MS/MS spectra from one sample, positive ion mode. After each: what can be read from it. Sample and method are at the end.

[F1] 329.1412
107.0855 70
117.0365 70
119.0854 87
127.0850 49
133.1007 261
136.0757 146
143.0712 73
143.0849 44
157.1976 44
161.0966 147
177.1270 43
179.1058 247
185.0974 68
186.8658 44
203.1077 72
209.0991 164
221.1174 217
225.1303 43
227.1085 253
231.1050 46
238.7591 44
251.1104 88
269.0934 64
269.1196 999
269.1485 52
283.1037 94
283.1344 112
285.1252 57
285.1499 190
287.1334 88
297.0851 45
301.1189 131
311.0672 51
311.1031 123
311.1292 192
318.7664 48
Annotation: Losses from the precursor: H2O to 311.1292, CO2 to 285.1499, CH2O2 to 283.1344, C2H4O2 to 269.1196. By mass alone: 133.1007 C10H13+, 119.0854 C9H11+, 107.0855 C8H11+. Tentative formulas, best first: C16H25O5S+ (score 0.36, explains 58%). Elutes at 3.3 min.

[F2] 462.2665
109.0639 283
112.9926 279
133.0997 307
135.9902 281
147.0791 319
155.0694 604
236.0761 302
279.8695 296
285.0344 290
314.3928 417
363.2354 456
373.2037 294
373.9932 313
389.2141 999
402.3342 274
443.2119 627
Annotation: Best ion formula, uncertain: C26H40NO4S+. A better scan would help confirm this. Elutes at 6.3 min.

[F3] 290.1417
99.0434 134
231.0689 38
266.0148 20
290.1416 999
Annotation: Ion formula C13H24NO4S+; adduct and structure open. A better scan would help confirm this. (p = 0.93). Elutes at 3.3 min.
Peaks: 99.0434 C5H7O2+ (C8H17NO2S lost); 290.1416 C13H24NO4S+ (precursor)

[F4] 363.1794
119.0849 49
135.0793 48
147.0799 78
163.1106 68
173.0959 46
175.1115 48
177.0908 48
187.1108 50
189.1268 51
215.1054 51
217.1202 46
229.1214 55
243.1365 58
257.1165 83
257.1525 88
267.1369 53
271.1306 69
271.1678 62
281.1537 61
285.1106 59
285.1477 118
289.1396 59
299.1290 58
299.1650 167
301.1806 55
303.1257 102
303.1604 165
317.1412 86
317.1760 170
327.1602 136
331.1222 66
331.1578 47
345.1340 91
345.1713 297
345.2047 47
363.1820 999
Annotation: Losses from the precursor: C6H10O4 to 217.1202. By mass alone: 163.1106 C11H15O+, 119.0849 C9H11+. Elutes at 6.2 min.

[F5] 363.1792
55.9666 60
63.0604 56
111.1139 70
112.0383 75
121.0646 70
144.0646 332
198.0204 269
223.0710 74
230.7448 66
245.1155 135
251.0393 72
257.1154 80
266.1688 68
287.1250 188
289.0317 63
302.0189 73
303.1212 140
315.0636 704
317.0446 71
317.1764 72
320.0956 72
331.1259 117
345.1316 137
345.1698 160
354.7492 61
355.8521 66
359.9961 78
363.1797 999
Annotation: Ion formula C20H27O6+; adduct and structure open. A better scan would help confirm this. Elutes at 5.8 min.

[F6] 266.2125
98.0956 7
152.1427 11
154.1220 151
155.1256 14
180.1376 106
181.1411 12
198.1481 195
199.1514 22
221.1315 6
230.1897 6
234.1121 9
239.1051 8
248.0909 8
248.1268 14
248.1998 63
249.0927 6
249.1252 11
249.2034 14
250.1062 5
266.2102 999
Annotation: By mass alone: 154.1220 C9H16NO+, 152.1427 C10H18N+. Elutes at 3.3 min.

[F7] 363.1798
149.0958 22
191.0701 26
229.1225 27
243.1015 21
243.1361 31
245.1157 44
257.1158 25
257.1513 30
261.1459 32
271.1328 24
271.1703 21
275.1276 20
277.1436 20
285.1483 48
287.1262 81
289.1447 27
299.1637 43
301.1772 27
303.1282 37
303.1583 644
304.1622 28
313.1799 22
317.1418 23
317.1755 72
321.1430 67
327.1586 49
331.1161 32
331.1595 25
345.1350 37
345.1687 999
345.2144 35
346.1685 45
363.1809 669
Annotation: Losses from the precursor: H2O to 345.1687, C2H4O2 to 303.1583. Elutes at 6.0 min.

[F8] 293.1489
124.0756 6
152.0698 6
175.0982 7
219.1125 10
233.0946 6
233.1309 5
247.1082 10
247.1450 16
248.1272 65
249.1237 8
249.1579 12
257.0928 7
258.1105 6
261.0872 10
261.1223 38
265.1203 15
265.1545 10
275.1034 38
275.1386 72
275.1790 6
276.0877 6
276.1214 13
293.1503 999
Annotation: Losses from the precursor: NH3 to 276.1214, H2O to 275.1386, CH4O to 261.1223, CH3NO to 248.1272. Tentative formulas, best first: C15H21N2O4+ (score 0.93, explains 34%). The first would be C15H20N2O4 as [M+H]+. Assuming C15H21N2O4+: peaks explained: 276.1214 C15H18NO4+, 275.1386 C15H19N2O3+, 261.1223 C14H17N2O3+, 258.1105 C15H16NO3+, 249.1579 C14H21N2O2+, 248.1272 C14H18NO3+, 219.1125 C12H15N2O2+, 152.0698 C8H10NO2+, 124.0756 C7H10NO+. Elutes at 3.2 min.

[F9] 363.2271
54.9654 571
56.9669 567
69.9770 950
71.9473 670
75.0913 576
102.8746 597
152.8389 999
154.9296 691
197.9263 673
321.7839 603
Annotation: Best ion formula, uncertain: C20H31N2O4+. A better scan would help confirm this. Elutes at 3.6 min.

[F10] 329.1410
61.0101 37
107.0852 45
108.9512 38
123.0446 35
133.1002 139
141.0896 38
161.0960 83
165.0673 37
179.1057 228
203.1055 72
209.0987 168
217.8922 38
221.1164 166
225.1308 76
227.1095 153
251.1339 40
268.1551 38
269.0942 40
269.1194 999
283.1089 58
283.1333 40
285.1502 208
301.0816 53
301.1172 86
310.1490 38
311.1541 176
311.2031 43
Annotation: Losses from the precursor: CO2 to 285.1502, C2H4O2 to 269.1194. Tentative formulas, best first: C16H25O5S+ (score 0.81, explains 59%). The first would be C16H24O5S as [M+H]+. Assuming C16H25O5S+: fragment formulas: 285.1502 C15H25O3S+, 269.1194 C14H21O3S+, 227.1095 C12H19O2S+, 221.1164 C13H17O3+, 209.0987 C12H17OS+, 203.1055 C13H15O2+, 179.1057 C11H15O2+, 161.0960 C11H13O+, 133.1002 C10H13+, 107.0852 C8H11+. Elutes at 3.2 min.

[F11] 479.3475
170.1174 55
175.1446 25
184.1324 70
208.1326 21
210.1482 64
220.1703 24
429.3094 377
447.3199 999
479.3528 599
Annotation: Losses from the precursor: CH4O to 447.3199. Tentative formulas, best first: C27H47N2O5+ (score 0.72, explains 62%). Assuming C27H47N2O5+: peaks explained: 447.3199 C26H43N2O4+, 429.3094 C26H41N2O3+, 210.1482 C12H20NO2+, 184.1324 C10H18NO2+, 170.1174 C9H16NO2+. Elutes at 5.7 min.

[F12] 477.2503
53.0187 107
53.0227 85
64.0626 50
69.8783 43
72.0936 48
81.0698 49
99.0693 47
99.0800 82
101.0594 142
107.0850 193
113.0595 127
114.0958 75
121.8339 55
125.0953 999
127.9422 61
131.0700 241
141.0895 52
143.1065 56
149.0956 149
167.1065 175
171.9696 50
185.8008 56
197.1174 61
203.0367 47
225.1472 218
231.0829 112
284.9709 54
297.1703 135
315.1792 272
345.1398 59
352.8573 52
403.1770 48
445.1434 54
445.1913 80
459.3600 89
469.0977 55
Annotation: By mass alone: 149.0956 C10H13O+, 131.0700 C6H11O3+, 125.0953 C8H13O+, 113.0595 C6H9O2+, 107.0850 C8H11+, 101.0594 C5H9O2+, 99.0800 C6H11O+. Elutes at 5.3 min.

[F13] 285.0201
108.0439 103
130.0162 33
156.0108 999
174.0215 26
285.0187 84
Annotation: [M+H]+ of C10H9ClN4O2S, probably Sulfachloropyridazine, Nc1ccc(S(=O)(=O)Nc2ccc(Cl)nn2)cc1. Class: Benzene and substituted derivatives. (p = 0.89). Elutes at 4.3 min.
Peaks: 108.0439 C6H6NO+ (C4H4ClN3OS lost); 156.0108 C6H6NO2S+ from *S(=O)(=O)c1ccc(N)cc1; 285.0187 C10H10ClN4O2S+ (precursor)
Possible structures for C10H9ClN4O2S [M+H]+ (probability): Sulfachloropyridazine, Nc1ccc(S(=O)(=O)Nc2ccc(Cl)nn2)cc1, p=0.89; Sulfaclozine, Nc1ccc(S(=O)(=O)Nc2cncc(Cl)n2)cc1, p=0.04; other, p=0.07

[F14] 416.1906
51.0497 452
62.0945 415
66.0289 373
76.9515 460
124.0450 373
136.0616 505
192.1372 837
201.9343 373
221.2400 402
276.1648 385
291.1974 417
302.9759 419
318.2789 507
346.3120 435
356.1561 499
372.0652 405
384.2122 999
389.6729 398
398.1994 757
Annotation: Best ion formula, uncertain: C19H30NO9+. Another ion of the same compound would help confirm this. Elutes at 5.0 min.

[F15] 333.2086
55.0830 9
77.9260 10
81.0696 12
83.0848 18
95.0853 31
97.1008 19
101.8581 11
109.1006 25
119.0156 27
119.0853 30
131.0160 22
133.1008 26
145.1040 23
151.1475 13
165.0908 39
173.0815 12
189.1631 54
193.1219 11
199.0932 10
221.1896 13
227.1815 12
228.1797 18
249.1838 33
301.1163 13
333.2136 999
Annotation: By mass alone: 173.0815 C9H9N4+, 151.1475 C11H19+, 133.1008 C10H13+, 119.0853 C9H11+, 109.1006 C8H13+, 97.1008 C7H13+, 95.0853 C7H11+, 83.0848 C6H11+, 81.0696 C6H9+. Elutes at 5.2 min.

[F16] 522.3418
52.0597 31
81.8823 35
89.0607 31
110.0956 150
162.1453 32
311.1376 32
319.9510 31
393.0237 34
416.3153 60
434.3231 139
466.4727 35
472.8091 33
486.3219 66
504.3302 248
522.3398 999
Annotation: Best ion formula, uncertain: C29H48NO7+. This spectrum alone may not be enough to confirm it. Elutes at 6.1 min.

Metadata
Source given for the study: environmental samples
Acquired on: LTQ Orbitrap Elite
This injection: method: positive mode DDA LC-MS/MS, LTQ Orbitrap Elite; material: seawater dissolved organic matter; extract: PPL solid-phase extraction; setting: coastal pier, diel sampling
Data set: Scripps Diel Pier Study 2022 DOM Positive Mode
Keywords: DOM, Non-targeted LC-MS/MS, marine, diel
MassIVE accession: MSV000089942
